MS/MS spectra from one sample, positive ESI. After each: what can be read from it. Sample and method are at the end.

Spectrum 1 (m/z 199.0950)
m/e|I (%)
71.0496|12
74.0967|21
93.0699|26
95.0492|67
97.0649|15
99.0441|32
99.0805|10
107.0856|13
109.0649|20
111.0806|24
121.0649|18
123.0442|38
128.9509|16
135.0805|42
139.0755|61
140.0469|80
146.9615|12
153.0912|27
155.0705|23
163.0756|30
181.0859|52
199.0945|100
Low-mass fragments fit 155.0705 C8H11O3+, 123.0442 C7H7O2+, 121.0649 C8H9O+, 111.0806 C7H11O+, 109.0649 C7H9O+, 107.0856 C8H11+, 99.0441 C5H7O2+, 97.0649 C6H9O+, 95.0492 C6H7O+, 93.0699 C7H9+, 71.0496 C4H7O+. Observed at 0.7 min.

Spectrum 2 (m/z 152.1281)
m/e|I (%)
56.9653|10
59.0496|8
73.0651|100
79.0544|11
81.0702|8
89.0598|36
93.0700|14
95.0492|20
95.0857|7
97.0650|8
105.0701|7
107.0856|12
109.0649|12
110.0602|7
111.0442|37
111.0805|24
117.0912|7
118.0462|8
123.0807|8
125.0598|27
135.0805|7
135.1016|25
Tentatively 2-(2-Ethoxyethoxy)ethanol, CCOCCOCCO (C6H14O3, [M+NH4]+). Observed at 0.7 min.

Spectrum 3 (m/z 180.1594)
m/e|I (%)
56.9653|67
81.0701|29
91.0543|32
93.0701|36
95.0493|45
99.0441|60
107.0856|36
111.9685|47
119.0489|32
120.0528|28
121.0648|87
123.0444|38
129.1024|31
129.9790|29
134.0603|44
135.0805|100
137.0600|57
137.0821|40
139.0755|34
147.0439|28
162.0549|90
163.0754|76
Ion formula probably C8H22NO3+. Another ion of the same compound would help confirm this. Some main peaks are unassigned, so the spectrum may be mixed. Observed at 0.7 min.

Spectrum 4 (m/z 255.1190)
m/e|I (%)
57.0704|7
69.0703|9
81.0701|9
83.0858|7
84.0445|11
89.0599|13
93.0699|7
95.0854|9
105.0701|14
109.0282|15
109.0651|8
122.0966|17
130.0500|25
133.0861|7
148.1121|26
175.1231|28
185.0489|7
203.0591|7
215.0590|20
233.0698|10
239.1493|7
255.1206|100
Ion formula probably C11H20NaO5+. This scan alone may not settle the call. Observed at 0.7 min.

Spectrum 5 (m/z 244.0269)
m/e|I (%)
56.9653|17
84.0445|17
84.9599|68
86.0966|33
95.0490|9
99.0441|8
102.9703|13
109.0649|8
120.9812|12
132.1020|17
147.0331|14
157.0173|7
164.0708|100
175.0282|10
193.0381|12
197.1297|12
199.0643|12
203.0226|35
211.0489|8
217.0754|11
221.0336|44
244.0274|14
Mass differences fit SO3 to 164.0708. Low-mass fragments fit 109.0649 C7H9O+, 84.0445 C4H6NO+. Commonly read as 84.0445 (glutamate or glutamine fragment), though other structures fit. Observed at 0.8 min.

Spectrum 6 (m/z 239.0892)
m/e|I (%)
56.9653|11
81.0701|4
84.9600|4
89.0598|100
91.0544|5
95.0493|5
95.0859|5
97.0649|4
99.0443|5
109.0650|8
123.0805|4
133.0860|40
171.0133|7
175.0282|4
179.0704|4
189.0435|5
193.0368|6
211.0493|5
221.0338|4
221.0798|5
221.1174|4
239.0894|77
Ion C10H16NaO5+, likely [M+Na]+ of C10H16O5; structure open. Observed at 0.8 min.
Peak formulas, by exact mass: m/z 239.0894 C10H16NaO5+ (precursor); m/z 221.0798 C10H14NaO4+; m/z 109.0650 C7H9O+; m/z 99.0443 C5H7O2+; m/z 95.0859 C7H11+; m/z 95.0493 C6H7O+; m/z 91.0544 C7H7+; m/z 89.0598 C4H9O2+; m/z 81.0701 C6H9+

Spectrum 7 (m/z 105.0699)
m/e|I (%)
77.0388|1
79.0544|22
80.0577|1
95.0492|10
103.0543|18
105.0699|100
The ion is C8H9+. Observed at 0.8 min.

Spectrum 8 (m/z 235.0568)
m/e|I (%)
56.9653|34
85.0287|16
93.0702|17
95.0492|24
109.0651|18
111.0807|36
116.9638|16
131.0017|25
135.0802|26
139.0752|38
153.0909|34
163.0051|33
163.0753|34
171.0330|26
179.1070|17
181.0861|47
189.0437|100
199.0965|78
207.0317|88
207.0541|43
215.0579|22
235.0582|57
Ion formula probably C10H12NaO5+. This scan alone may not settle the call. Some main peaks are unassigned, so the spectrum may be mixed. Observed at 0.8 min.

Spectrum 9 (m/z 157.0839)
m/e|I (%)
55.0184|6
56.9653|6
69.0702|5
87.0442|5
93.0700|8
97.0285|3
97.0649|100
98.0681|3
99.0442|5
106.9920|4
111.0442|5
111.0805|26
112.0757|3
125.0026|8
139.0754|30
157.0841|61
Ion formula probably C6H14NaO3+. This scan alone may not settle the call. Observed at 0.8 min.
Peak formulas, by exact mass: m/z 157.0841 C6H14NaO3+ (precursor); m/z 97.0649 C6H9O+; m/z 87.0442 C4H7O2+; m/z 69.0702 C5H9+; m/z 55.0184 C3H3O+

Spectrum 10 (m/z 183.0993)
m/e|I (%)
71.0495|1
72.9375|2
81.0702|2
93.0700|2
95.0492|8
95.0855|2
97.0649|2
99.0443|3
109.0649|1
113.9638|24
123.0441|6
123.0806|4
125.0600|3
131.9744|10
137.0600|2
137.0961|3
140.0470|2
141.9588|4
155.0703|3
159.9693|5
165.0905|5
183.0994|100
Low-mass fragments fit 125.0600 C7H9O2+, 123.0441 C7H7O2+, 109.0649 C7H9O+, 71.0495 C4H7O+. Observed at 0.8 min.

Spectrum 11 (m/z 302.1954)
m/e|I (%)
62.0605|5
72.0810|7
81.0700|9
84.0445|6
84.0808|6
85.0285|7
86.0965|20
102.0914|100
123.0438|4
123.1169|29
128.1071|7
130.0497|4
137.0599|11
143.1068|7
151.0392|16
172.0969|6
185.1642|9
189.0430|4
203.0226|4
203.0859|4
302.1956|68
Tentatively CC1(C)CC(OC(=O)CCC(=O)O)CC(C)(C)N1CCO (C15H27NO5, [M+H]+). Observed at 0.9 min.
Possible structures for C15H27NO5 [M+H]+ (probability): CC1(C)CC(OC(=O)CCC(=O)O)CC(C)(C)N1CCO: 0.67; other: 0.33
Peak formulas, by exact mass: m/z 302.1956 C15H28NO5+ (precursor); m/z 172.0969 C8H14NO3+; m/z 151.0392 C8H7O3+; m/z 143.1068 C8H15O2+; m/z 137.0599 C8H9O2+; m/z 128.1071 C7H14NO+; m/z 123.1169 C9H15+; m/z 102.0914 C5H12NO+; m/z 86.0965 C5H12N+; m/z 85.0285 C4H5O2+; m/z 84.0808 C5H10N+; m/z 84.0445 C4H6NO+; m/z 81.0700 C6H9+; m/z 72.0810 C4H10N+; m/z 62.0605 C2H8NO+

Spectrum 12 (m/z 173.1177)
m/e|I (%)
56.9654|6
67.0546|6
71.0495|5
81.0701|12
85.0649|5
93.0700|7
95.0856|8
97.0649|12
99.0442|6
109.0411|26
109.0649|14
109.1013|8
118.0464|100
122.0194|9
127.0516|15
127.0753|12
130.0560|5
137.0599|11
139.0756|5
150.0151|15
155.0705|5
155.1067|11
Ion C9H17O3+, likely [M+H]+ of C9H16O3; structure open. Some main peaks are unassigned, so the spectrum may be mixed. Observed at 0.9 min.

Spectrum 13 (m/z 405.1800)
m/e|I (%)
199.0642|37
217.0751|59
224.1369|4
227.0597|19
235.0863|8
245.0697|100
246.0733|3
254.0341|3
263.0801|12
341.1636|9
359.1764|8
Ranked ion formulas (unconfirmed): C16H29N4O6S+, score 0.27. Observed at 0.9 min.

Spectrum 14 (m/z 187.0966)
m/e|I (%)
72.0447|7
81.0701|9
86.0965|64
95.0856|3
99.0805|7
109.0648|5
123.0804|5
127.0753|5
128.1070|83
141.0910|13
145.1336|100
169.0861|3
Mass differences fit CH2O2 to 141.0910. Low-mass fragments fit 99.0805 C6H11O+, 81.0701 C6H9+. Observed at 0.9 min.

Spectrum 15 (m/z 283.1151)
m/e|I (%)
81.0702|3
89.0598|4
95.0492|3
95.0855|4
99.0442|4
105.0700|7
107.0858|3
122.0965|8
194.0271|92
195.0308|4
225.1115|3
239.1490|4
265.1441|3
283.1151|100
Ion formula probably C12H20NaO6+. This scan alone may not settle the call. Observed at 0.9 min.

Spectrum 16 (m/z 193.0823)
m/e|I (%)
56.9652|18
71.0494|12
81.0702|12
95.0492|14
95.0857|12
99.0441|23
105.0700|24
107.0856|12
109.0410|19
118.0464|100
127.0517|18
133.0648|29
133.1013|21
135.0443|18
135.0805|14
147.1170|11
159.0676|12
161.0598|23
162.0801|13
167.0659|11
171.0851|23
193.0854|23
Ion formula probably C9H14NaO3+. The call may need more than this one scan. Observed at 0.9 min.

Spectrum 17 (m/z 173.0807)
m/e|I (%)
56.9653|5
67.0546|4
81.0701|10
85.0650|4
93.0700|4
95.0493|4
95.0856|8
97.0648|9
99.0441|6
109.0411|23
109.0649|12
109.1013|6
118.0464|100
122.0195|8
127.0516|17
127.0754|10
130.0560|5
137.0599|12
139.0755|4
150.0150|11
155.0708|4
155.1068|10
The ion is C8H13O4+. This scan alone may not settle the call. Some main peaks are unassigned, so the spectrum may be mixed. Observed at 0.9 min.

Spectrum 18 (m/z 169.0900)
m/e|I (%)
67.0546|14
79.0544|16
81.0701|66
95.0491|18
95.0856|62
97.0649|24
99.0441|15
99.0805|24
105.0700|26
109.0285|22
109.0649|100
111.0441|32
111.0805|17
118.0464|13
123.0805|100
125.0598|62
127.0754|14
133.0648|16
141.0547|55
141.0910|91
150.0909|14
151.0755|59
Unknown. Observed at 0.9 min.

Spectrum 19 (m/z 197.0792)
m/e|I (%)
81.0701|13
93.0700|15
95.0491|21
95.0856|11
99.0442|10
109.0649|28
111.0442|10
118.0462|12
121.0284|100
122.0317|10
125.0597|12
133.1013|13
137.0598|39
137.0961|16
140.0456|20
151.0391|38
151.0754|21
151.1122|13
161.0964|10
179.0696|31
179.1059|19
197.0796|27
Ion formula probably C8H14NaO4+. The call may need more than this one scan. Observed at 0.9 min.

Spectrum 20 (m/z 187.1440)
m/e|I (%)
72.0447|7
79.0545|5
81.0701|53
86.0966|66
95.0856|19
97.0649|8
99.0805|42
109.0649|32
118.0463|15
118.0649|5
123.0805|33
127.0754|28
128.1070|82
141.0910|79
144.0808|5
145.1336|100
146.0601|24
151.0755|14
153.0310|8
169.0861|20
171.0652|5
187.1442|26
Likely N-(5-acetamidopentyl)acetamide, CC(=O)NCCCCCNC(C)=O (C9H18N2O2, [M+H]+). Observed at 0.9 min.
Possible structures for C9H18N2O2 [M+H]+ (probability): N-(5-acetamidopentyl)acetamide, CC(=O)NCCCCCNC(C)=O: 0.74; other: 0.26
Peak formulas, by exact mass: m/z 187.1442 C9H19N2O2+ (precursor); m/z 145.1336 C7H17N2O+; m/z 141.0910 C8H13O2+; m/z 128.1070 C7H14NO+; m/z 127.0754 C7H11O2+; m/z 109.0649 C7H9O+; m/z 99.0805 C6H11O+; m/z 97.0649 C6H9O+; m/z 95.0856 C7H11+; m/z 86.0966 C5H12N+; m/z 81.0701 C6H9+; m/z 79.0545 C6H7+; m/z 72.0447 C3H6NO+

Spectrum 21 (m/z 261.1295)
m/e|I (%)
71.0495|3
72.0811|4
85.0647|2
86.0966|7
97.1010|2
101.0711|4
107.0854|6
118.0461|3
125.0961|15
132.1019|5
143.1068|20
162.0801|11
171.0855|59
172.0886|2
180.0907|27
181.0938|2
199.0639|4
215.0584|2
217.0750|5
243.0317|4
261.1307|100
Low-mass fragments fit 107.0854 C8H11+, 71.0495 C4H7O+. Observed at 0.9 min.

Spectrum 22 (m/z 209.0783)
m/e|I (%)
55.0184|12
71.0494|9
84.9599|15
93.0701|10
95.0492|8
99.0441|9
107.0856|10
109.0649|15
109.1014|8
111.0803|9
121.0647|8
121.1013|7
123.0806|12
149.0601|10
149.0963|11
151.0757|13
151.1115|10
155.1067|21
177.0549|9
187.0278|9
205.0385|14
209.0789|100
Low-mass fragments fit 109.1014 C8H13+, 109.0649 C7H9O+, 107.0856 C8H11+, 95.0492 C6H7O+, 93.0701 C7H9+, 71.0494 C4H7O+, 55.0184 C3H3O+. Observed at 0.9 min.

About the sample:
Sample origin: Homo sapiens
MS platform: Q Exactive
Preparation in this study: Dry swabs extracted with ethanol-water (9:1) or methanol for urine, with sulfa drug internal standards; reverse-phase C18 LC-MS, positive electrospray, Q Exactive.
Clinical group: healthy
Material: vagina
Method: C18 positive ESI, Q Exactive
Extract: ethanol-water (9:1)
Data set: Amerindians UrbanizationGradient
Keywords: feces, urine, skin, urban
Accession: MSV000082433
